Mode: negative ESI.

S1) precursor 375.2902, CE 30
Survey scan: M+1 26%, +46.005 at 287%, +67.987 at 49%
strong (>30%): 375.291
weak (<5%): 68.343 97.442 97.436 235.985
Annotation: Ion formula probably C24H39O3-. This ion alone may not settle the call. RT 13.6 min.

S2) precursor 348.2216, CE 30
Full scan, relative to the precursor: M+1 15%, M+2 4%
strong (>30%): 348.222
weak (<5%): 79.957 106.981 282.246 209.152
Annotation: Ion C17H34NO4S-, likely [M-H]- of C17H35NO4S; structure open. RT 13.6 min.
Assigned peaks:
  348.222 = C17H34NO4S- precursor
  106.981 = C2H3O3S-
Chance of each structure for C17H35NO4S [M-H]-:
  10% 2-(pentadecanoylamino)ethanesulfonic acid, CCCCCCCCCCCCCCC(=O)NCCS(=O)(=O)O (in silico)
  6% 2-[methyl(tetradecanoyl)amino]ethanesulfonic acid, CCCCCCCCCCCCCC(=O)N(C)CCS(=O)(=O)O
  4% 2-(2-oxopentadecylamino)ethanesulfonic acid, CCCCCCCCCCCCCC(=O)CNCCS(=O)(=O)O
  80% not listed

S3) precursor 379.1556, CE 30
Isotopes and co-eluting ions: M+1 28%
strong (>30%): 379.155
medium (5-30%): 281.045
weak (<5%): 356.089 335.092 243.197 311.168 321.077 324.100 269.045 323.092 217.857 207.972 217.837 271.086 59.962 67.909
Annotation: [M-H]- of C23H24O5; a weak lead is 8-Desoxygartanin, CC(C)=CCc1c(O)c(CC=C(C)C)c2oc3c(O)cccc3c(=O)c2c1O or something close to it. Class: Benzopyrans. RT 13.7 min.
Assigned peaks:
  379.155 = C23H23O5- precursor
  335.092 = C20H15O5- loss of C3H8
  324.100 = C19H16O5-•
  323.092 = C19H15O5- loss of C4H8
  321.077 = C19H13O5- loss of C4H10
  281.045 = C16H9O5- loss of C7H14
  269.045 = C15H9O5-
Chance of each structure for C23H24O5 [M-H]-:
  17% 1,3,8-trihydroxy-2,4-bis(3-methylbut-2-enyl)xanthen-9-one, CC(C)=CCc1c(O)c(CC=C(C)C)c2oc3cccc(O)c3c(=O)c2c1O
  15% 8-Desoxygartanin, CC(C)=CCc1c(O)c(CC=C(C)C)c2oc3c(O)cccc3c(=O)c2c1O
  4% CC(C)=CCc1ccc2c(=O)c3c(O)cc(CC=C(C)C)c(O)c3oc2c1O
  64% not listed

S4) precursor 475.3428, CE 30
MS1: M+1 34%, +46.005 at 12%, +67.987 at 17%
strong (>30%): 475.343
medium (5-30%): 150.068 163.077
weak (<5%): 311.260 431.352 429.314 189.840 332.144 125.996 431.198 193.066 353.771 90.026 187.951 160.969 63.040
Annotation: Ion formula probably C29H47O5-. RT 13.7 min.
Assigned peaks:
  475.343 = C29H47O5- precursor
  431.352 = C28H47O3- loss of CO2
  193.066 = C14H9O-
  163.077 = C10H11O2-
  150.068 = C9H10O2-•

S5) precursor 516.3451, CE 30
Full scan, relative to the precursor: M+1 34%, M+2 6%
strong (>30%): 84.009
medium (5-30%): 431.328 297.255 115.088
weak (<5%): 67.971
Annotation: Tentative formulas, best first: C29H46N3O5- 0.74. If right, neutral C29H47N3O5, [M-H]-. If C29H46N3O5-: fragment formulas: 431.328 C26H43N2O3-, 297.255 C17H33N2O2-, 115.088 C5H11N2O-, 84.009 C3H2NO2-. RT 13.8 min.

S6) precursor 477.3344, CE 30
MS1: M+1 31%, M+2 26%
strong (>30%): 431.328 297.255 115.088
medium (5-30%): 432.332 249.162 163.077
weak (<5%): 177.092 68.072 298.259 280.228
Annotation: Ion formula probably C27H45N2O5-. RT 13.8 min.
Assigned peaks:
  431.328 = C26H43N2O3- loss of CH2O2
  297.255 = C17H33N2O2-
  177.092 = C11H13O2-
  163.077 = C10H11O2-
  115.088 = C5H11N2O-

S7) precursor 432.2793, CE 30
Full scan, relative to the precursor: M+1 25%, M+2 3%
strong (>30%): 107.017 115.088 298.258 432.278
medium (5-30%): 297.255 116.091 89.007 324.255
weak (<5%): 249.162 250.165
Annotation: Ion formula probably C22H42NO5S-. RT 13.8 min.

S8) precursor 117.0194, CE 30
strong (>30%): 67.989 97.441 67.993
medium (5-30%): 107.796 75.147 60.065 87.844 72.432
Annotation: Composition C4H5O4-; not identified further. Some main peaks are unassigned, so the spectrum may be mixed. The spectrum may be mixed. RT 13.8 min.

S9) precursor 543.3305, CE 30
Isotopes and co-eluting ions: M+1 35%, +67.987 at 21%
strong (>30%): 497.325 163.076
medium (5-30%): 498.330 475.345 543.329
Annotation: Ion formula probably C30H48NaO7-. This ion alone may not settle the call. RT 13.9 min.
Assigned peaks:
  543.329 = C30H48NaO7- precursor
  497.325 = C29H46NaO5- loss of CH2O2
  163.076 = C10H11O2-

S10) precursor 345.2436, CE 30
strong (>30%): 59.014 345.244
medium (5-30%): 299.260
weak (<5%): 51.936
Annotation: Ion formula probably C22H33O3-. The spectrum may be mixed. RT 14.0 min.
Assigned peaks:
  345.244 = C22H33O3- precursor
  59.014 = C2H3O2-

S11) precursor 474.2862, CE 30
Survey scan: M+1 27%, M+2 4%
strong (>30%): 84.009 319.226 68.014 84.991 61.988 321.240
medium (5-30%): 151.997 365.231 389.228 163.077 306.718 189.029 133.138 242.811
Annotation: Not annotated. RT 14.0 min.

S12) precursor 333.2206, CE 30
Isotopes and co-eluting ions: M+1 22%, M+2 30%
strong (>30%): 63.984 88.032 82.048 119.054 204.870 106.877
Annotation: Composition C18H34ClO3-; not identified further. This ion alone may not settle the call. Some main peaks are unassigned, so the spectrum may be mixed. RT 14.1 min.

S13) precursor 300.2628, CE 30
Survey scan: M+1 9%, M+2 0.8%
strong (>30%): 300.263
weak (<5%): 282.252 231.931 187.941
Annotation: Composition C18H35O3-; not identified further. What was isolated is the M+1 isotope of that ion. RT 14.1 min.

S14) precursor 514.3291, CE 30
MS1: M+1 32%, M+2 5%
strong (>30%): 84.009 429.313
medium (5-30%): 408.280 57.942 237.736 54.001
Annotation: Tentative formulas, best first: C27H49NO6P- 0.23. RT 14.2 min.

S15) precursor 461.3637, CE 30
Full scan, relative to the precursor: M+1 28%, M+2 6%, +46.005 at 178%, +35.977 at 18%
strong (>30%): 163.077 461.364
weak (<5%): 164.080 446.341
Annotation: [M-H]- of C29H50O4; a weak lead is Cc1c(C)c2c(c(C)c1O)CCC(C)(CCCC(C)CCCC(C)(O)CCCC(C)(C)O)O2 or something close to it. Class: Prenol lipids. RT 14.2 min.
Assigned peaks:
  461.364 = C29H49O4- precursor
  163.077 = C10H11O2-
Chance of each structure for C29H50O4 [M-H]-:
  17% Cc1c(C)c2c(c(C)c1O)CCC(C)(CCCC(C)CCCC(C)(O)CCCC(C)(C)O)O2
  12% Cc1c(C)c2c(c(C)c1O)CC(OO)C(C)(CCCC(C)CCCC(C)CCCC(C)C)O2
  9% CC1=C(C)C(=O)C(CCC(C)(O)CCCC(C)CCCC(C)CCCC(C)CO)=C(C)C1=O
  62% not listed

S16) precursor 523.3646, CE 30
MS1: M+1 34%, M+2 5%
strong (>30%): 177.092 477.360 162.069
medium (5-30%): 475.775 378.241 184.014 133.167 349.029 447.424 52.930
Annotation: Composition C30H51O7-; not identified further. RT 14.3 min.

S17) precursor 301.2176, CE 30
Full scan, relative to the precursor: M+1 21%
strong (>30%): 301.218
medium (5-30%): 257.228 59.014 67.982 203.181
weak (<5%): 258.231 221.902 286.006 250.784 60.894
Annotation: A weak lead: FA 20:5, C20H30O2, [M-H]-. RT 14.3 min.
Assigned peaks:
  301.218 = C20H29O2- precursor
  257.228 = C19H29- loss of CO2
  203.181 = C15H23- loss of C5H6O2
  59.014 = C2H3O2-

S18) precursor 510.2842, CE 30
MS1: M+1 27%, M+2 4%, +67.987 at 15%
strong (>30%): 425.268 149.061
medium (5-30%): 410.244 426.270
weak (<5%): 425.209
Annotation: Ion formula probably C28H41NNaO6-. This ion alone may not settle the call. RT 14.3 min.
Assigned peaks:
  425.268 = C25H38NaO4- loss of C3H3NO2
  149.061 = C9H9O2-

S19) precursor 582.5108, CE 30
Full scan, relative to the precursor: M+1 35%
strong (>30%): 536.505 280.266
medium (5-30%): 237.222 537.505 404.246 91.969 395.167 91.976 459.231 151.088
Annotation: Composition C35H68NO5-; not identified further. Class: Sphingolipids. A better scan would help confirm this. RT 14.3 min.
Assigned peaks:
  536.505 = C34H66NO3- loss of CH2O2
  237.222 = C16H29O-

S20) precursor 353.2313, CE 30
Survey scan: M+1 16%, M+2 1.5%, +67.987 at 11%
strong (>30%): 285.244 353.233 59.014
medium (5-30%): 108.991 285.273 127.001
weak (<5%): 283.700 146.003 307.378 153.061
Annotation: Ion formula probably C20H33O5-. RT 14.5 min.
Assigned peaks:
  353.233 = C20H33O5- precursor
  59.014 = C2H3O2-

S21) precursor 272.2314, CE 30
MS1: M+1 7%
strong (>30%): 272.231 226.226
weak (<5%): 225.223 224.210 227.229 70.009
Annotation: Composition C16H31O3-; not identified further. What was isolated is the M+1 isotope of that ion. RT 14.5 min.

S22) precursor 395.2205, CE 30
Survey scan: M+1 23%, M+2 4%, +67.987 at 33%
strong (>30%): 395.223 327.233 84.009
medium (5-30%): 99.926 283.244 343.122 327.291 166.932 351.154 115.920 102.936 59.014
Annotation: Unassigned. RT 14.5 min.

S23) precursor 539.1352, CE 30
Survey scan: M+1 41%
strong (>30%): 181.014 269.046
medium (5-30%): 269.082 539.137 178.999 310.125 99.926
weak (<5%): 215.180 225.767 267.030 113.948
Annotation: Ion formula probably C31H23O9-. RT 14.5 min.
Assigned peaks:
  539.137 = C31H23O9- precursor
  269.082 = C16H13O4-
  181.014 = C8H5O5-

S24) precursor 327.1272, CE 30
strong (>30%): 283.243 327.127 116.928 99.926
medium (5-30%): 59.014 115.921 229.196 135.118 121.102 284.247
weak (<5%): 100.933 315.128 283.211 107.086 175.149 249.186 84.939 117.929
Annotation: Not annotated. The spectrum may be mixed. RT 14.5 min.

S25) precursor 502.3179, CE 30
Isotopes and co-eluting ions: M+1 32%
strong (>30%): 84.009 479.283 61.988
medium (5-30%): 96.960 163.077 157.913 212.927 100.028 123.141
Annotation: Ion formula probably C29H44NO6-. RT 14.6 min.
Assigned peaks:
  163.077 = C10H11O2-
  84.009 = C3H2NO2-

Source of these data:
MS platform: Thermo Scientific Q Exactive Plus
